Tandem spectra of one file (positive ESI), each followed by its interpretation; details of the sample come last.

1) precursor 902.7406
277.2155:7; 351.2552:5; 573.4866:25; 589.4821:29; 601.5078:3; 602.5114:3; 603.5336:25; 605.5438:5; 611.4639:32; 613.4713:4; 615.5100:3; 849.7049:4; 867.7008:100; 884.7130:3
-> The ion is C55H100NO8+. It comes off at 7.7 min.

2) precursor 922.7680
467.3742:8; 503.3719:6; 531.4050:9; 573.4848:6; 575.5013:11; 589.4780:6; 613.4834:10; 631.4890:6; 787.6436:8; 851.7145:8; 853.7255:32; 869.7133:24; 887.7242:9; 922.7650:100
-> Best ion formula, uncertain: C55H104NO9+. It comes off at 7.7 min.

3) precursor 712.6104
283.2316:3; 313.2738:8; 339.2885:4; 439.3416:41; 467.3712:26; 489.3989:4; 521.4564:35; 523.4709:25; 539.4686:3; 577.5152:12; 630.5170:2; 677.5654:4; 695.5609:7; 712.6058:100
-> Best ion formula, uncertain: C42H82NO7+. A better scan would help confirm this. (p = 0.61). It comes off at 7.7 min.
Assigned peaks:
  m/z 313.2738 C19H37O3+
  m/z 339.2885 C21H39O3+
  m/z 439.3416 C26H47O5+
  m/z 467.3712 C28H51O5+
  m/z 521.4564 C33H61O4+
  m/z 523.4709 C33H63O4+
  m/z 539.4686 C33H63O5+
  m/z 712.6058 precursor

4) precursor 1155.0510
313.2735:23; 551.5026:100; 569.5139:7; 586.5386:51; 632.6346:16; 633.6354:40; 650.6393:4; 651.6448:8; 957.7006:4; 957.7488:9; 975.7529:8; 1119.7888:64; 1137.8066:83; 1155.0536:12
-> The ion is C70H140NO10+. Another ion of the same compound would help confirm this. Some main peaks are unassigned, so the spectrum may be mixed. It comes off at 7.8 min.

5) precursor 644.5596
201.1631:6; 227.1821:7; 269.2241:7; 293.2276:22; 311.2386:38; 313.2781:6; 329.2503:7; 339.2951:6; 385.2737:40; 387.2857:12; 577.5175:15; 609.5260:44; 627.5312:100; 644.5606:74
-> Best ion formula, uncertain: C41H74NO4+. It comes off at 7.9 min.
Assigned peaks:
  m/z 201.1631 C15H21+
  m/z 293.2276 C22H29+
  m/z 311.2386 C22H31O+
  m/z 329.2503 C22H33O2+
  m/z 577.5175 C37H69O4+ (C4H5N lost)
  m/z 609.5260 C41H69O3+ (H2O + NH3 lost)
  m/z 627.5312 C41H71O4+ (NH3 lost)
  m/z 644.5606 precursor

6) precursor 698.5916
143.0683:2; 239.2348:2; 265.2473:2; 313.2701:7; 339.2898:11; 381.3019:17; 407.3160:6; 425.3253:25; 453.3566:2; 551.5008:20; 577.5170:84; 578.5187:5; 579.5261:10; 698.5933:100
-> Best ion formula, uncertain: C41H80NO7+. It comes off at 7.9 min.
Assigned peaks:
  m/z 339.2898 C21H39O3+
  m/z 381.3019 C23H41O4+
  m/z 425.3253 C25H45O5+
  m/z 551.5008 C35H67O4+
  m/z 577.5170 C37H69O4+
  m/z 698.5933 precursor

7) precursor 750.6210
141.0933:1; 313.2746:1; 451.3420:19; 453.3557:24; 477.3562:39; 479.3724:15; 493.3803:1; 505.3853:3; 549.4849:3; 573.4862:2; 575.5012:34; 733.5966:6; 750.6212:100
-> Best ion formula, uncertain: C45H84NO7+. It comes off at 7.9 min.
Assigned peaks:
  m/z 451.3420 C27H47O5+
  m/z 453.3557 C27H49O5+
  m/z 477.3562 C29H49O5+
  m/z 479.3724 C29H51O5+
  m/z 549.4849 C35H65O4+
  m/z 573.4862 C37H65O4+
  m/z 575.5012 C37H67O4+
  m/z 733.5966 C45H81O7+ (NH3 lost)
  m/z 750.6212 precursor

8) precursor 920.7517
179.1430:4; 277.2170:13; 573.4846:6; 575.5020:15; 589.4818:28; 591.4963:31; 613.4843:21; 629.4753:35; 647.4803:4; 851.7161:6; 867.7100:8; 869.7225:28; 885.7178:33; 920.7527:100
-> Best ion formula, uncertain: C55H102NO9+. (p = 0.80). It comes off at 7.9 min.
Assigned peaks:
  m/z 179.1430 C12H19O+
  m/z 277.2170 C18H29O2+
  m/z 573.4846 C37H65O4+
  m/z 575.5020 C37H67O4+
  m/z 589.4818 C37H65O5+
  m/z 591.4963 C37H67O5+
  m/z 867.7100 C55H95O7+ (2 H2O + NH3 lost)
  m/z 885.7178 C55H97O8+ (H2O + NH3 lost)
  m/z 920.7527 precursor

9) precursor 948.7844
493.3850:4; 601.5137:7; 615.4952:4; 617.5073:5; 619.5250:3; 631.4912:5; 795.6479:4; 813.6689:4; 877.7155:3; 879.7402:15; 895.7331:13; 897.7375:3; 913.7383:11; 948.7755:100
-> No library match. No confident formula. It comes off at 7.9 min.

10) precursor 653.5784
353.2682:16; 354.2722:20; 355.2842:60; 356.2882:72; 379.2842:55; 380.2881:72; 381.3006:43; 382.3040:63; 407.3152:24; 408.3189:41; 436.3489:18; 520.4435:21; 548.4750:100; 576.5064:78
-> Best ion formula, uncertain: C39H77N2O5+. Another ion of the same compound would help confirm this. It comes off at 7.9 min.

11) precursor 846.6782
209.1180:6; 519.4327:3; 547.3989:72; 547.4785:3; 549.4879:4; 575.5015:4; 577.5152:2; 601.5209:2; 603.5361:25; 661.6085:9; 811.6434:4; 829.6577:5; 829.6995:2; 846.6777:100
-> Best ion formula, uncertain: C51H92NO8+. It comes off at 7.9 min.
Assigned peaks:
  m/z 209.1180 C12H17O3+
  m/z 547.3989 C33H55O6+
  m/z 549.4879 C35H65O4+
  m/z 575.5015 C37H67O4+
  m/z 603.5361 C39H71O4+
  m/z 811.6434 C51H87O7+ (H2O + NH3 lost)
  m/z 829.6577 C51H89O8+ (NH3 lost)
  m/z 846.6777 precursor

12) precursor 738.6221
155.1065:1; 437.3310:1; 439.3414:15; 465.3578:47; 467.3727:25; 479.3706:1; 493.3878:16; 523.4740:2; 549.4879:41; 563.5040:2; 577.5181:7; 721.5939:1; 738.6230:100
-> Best ion formula, uncertain: C44H84NO7+. It comes off at 7.9 min.
Assigned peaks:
  m/z 439.3414 C26H47O5+
  m/z 465.3578 C28H49O5+
  m/z 467.3727 C28H51O5+
  m/z 493.3878 C30H53O5+
  m/z 549.4879 C35H65O4+
  m/z 577.5181 C37H69O4+
  m/z 738.6230 precursor

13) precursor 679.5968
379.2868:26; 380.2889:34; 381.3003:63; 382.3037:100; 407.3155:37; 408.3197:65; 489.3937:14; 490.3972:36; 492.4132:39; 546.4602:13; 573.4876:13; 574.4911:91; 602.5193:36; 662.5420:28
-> The ion is C41H79N2O5+. Another ion of the same compound would help confirm this. It comes off at 8.0 min.

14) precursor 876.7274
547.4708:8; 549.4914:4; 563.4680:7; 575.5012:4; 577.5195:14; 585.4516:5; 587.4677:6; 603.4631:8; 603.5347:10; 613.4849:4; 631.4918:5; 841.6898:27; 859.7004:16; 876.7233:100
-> Best ion formula, uncertain: C53H98NO8+. It comes off at 8.0 min.
Assigned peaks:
  m/z 547.4708 C35H63O4+
  m/z 549.4914 C35H65O4+
  m/z 563.4680 C35H63O5+
  m/z 575.5012 C37H67O4+
  m/z 577.5195 C37H69O4+
  m/z 587.4677 C37H63O5+
  m/z 603.4631 C37H63O6+
  m/z 603.5347 C39H71O4+
  m/z 631.4918 C39H67O6+
  m/z 841.6898 C53H93O7+ (H2O + NH3 lost)
  m/z 859.7004 C53H95O8+ (NH3 lost)
  m/z 876.7233 precursor

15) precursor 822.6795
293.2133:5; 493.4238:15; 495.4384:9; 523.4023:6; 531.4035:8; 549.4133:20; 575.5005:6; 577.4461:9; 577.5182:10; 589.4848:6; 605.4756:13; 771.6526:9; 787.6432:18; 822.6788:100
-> Best ion formula, uncertain: C49H92NO8+. It comes off at 8.1 min.
Assigned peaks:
  m/z 293.2133 C18H29O3+
  m/z 493.4238 C31H57O4+
  m/z 495.4384 C31H59O4+
  m/z 523.4023 C31H55O6+
  m/z 549.4133 C33H57O6+
  m/z 575.5005 C37H67O4+
  m/z 577.4461 C35H61O6+
  m/z 577.5182 C37H69O4+
  m/z 589.4848 C37H65O5+
  m/z 605.4756 C37H65O6+
  m/z 787.6432 C49H87O7+ (H2O + NH3 lost)
  m/z 822.6788 precursor

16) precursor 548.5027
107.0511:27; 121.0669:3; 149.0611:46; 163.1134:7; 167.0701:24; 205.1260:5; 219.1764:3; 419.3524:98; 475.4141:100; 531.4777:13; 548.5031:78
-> [M+NH4]+ of C35H62O3; probably Irganox 1076, CCCCCCCCCCCCCCCCCCOC(=O)CCc1cc(C(C)(C)C)c(O)c(C(C)(C)C)c1 or a near isomer. (p = 0.90). It comes off at 8.1 min.
Assigned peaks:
  m/z 149.0611 C9H9O2+
  m/z 163.1134 C11H15O+
  m/z 167.0701 C9H11O3+
  m/z 419.3524 C27H47O3+
  m/z 475.4141 C31H55O3+ (C4H11N lost)
  m/z 531.4777 C35H63O3+ (NH3 lost)
  m/z 548.5031 precursor
Chance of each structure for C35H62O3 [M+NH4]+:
  41% Irganox 1076, CCCCCCCCCCCCCCCCCCOC(=O)CCc1cc(C(C)(C)C)c(O)c(C(C)(C)C)c1
  59% something else

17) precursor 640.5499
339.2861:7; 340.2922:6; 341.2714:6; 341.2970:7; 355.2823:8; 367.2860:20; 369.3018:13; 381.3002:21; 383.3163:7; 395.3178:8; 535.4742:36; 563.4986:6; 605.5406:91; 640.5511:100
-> Best ion formula, uncertain: C38H74NO6+. (p = 0.68). It comes off at 8.1 min.
Assigned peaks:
  m/z 341.2714 C20H37O4+
  m/z 355.2823 C21H39O4+
  m/z 367.2860 C22H39O4+
  m/z 369.3018 C22H41O4+
  m/z 381.3002 C23H41O4+
  m/z 383.3163 C23H43O4+
  m/z 395.3178 C24H43O4+
  m/z 535.4742 C34H63O4+
  m/z 640.5511 precursor

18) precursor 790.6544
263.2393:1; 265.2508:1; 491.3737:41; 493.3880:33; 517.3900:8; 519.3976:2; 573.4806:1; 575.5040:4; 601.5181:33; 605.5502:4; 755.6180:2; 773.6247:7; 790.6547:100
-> Best ion formula, uncertain: C48H88NO7+. It comes off at 8.1 min.
Assigned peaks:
  m/z 491.3737 C30H51O5+
  m/z 493.3880 C30H53O5+
  m/z 517.3900 C32H53O5+
  m/z 575.5040 C37H67O4+
  m/z 601.5181 C39H69O4+
  m/z 605.5502 C39H73O4+
  m/z 755.6180 C48H83O6+ (H2O + NH3 lost)
  m/z 773.6247 C48H85O7+ (NH3 lost)
  m/z 790.6547 precursor

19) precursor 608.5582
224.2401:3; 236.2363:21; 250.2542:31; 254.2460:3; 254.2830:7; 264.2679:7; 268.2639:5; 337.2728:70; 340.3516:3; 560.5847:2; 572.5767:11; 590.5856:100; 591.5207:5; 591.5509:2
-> The ion is C38H74NO4+. (p = 0.91). It comes off at 8.1 min.
Assigned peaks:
  m/z 236.2363 C16H30N+
  m/z 250.2542 C17H32N+
  m/z 254.2830 C17H36N+
  m/z 264.2679 C18H34N+
  m/z 268.2639 C17H34NO+
  m/z 337.2728 C21H37O3+

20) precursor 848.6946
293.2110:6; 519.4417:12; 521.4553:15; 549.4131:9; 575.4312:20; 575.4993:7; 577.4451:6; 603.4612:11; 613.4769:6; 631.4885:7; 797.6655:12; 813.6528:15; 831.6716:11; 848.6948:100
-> Best ion formula, uncertain: C51H94NO8+. (p = 0.70). It comes off at 8.1 min.
Assigned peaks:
  m/z 293.2110 C18H29O3+
  m/z 519.4417 C33H59O4+
  m/z 521.4553 C33H61O4+
  m/z 549.4131 C33H57O6+
  m/z 575.4312 C35H59O6+
  m/z 577.4451 C35H61O6+
  m/z 603.4612 C37H63O6+
  m/z 831.6716 C51H91O8+ (NH3 lost)
  m/z 848.6948 precursor

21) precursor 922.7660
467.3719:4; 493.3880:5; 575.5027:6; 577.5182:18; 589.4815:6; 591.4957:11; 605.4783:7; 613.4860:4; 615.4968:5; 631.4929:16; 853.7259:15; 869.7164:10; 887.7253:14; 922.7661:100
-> Best ion formula, uncertain: C55H104NO9+. A better scan would help confirm this. It comes off at 8.2 min.

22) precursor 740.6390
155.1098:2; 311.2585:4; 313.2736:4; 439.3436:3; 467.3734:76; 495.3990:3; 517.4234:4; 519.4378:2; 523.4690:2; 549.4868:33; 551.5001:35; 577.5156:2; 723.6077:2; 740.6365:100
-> Best ion formula, uncertain: C44H86NO7+. It comes off at 8.2 min.
Assigned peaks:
  m/z 311.2585 C19H35O3+
  m/z 313.2736 C19H37O3+
  m/z 467.3734 C28H51O5+
  m/z 549.4868 C35H65O4+
  m/z 740.6365 precursor

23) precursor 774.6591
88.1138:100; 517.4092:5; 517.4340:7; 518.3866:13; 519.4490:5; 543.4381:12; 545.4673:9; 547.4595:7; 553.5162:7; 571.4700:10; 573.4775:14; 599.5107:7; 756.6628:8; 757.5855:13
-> Best ion formula, uncertain: C48H88NO6+. It comes off at 8.2 min.

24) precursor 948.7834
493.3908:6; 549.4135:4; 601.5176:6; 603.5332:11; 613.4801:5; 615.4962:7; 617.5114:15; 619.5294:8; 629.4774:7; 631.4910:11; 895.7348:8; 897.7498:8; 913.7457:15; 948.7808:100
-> Best ion formula, uncertain: C57H106NO9+. It comes off at 8.2 min.
Assigned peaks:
  m/z 493.3908 C30H53O5+
  m/z 549.4135 C33H57O6+
  m/z 601.5176 C39H69O4+
  m/z 603.5332 C39H71O4+
  m/z 615.4962 C39H67O5+
  m/z 617.5114 C39H69O5+
  m/z 619.5294 C39H71O5+
  m/z 631.4910 C39H67O6+
  m/z 895.7348 C57H99O7+ (2 H2O + NH3 lost)
  m/z 913.7457 C57H101O8+ (H2O + NH3 lost)
  m/z 948.7808 precursor

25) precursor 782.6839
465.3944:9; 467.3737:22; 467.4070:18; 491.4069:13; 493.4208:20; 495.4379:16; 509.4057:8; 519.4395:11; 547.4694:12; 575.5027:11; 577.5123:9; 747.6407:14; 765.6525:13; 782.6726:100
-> Best ion formula, uncertain: C47H92NO7+. A better scan would help confirm this. It comes off at 8.2 min.

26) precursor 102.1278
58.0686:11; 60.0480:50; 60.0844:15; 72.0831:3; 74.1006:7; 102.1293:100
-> Best ion formula, uncertain: C6H16N+. Possibly formed in the source. It comes off at 8.3 min.

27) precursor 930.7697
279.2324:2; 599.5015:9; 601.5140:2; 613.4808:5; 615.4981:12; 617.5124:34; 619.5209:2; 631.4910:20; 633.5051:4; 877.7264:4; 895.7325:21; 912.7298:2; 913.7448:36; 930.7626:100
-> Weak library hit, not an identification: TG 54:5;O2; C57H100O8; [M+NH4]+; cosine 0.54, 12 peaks. No confident formula. Losses from the precursor: NH3 to 913.7448. It comes off at 8.3 min.

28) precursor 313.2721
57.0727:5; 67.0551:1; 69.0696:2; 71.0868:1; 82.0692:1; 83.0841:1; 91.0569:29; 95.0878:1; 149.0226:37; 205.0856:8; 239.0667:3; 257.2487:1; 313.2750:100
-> The ion is C19H37O3+. A better scan would help confirm this. It comes off at 8.3 min.

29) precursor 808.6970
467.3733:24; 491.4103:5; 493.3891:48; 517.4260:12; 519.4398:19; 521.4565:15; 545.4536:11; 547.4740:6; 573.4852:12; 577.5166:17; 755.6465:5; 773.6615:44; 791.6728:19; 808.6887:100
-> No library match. No confident formula. Losses from the precursor: NH3 to 791.6728, H2O + NH3 to 773.6615. It comes off at 8.3 min.

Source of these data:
Organism or sample type: Homo sapiens
Material: white adipose tissue
Method: positive ion mode
Time: 7 days
Dose: 1 uM
Dataset: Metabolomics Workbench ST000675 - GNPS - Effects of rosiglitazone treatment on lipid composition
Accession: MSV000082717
